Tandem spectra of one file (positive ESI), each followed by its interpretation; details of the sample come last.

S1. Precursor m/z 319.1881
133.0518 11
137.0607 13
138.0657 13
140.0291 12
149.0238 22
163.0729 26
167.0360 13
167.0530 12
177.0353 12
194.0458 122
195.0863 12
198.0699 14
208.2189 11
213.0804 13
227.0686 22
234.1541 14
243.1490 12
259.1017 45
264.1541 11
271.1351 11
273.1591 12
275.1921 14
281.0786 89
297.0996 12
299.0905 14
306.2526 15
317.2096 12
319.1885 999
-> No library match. No confident formula. By mass alone: 138.0657 C6H8N3O+. Elutes at 6.8 min.

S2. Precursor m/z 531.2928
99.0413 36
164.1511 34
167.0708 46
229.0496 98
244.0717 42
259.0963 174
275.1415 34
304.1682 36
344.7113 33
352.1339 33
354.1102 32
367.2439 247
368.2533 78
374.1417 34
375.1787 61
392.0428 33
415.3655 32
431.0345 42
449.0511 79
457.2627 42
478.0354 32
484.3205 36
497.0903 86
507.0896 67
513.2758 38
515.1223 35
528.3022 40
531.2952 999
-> Best ion formula, uncertain: C28H44NaO8+. Elutes at 5.9 min.

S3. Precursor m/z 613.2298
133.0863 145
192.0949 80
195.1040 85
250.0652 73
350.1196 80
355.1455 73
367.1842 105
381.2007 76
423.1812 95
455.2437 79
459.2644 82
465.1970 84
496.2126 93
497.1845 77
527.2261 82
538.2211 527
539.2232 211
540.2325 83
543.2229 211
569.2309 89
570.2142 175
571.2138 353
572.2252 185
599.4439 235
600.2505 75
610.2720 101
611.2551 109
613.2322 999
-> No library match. No confident formula. By mass alone: 133.0863 C6H13O3+. Commonly read as 133.0863 (polyethylene glycol unit), though other structures fit. Elutes at 7.0 min.

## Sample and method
Source: Citrus sinensis
Acquired on: maXis 4G
Study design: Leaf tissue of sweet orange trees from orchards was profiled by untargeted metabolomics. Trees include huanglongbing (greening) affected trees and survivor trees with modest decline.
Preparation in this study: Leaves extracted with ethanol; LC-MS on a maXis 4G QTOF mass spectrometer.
Extract: ethanol
Method: maXis 4G LC-MS
Material: leaf
Title: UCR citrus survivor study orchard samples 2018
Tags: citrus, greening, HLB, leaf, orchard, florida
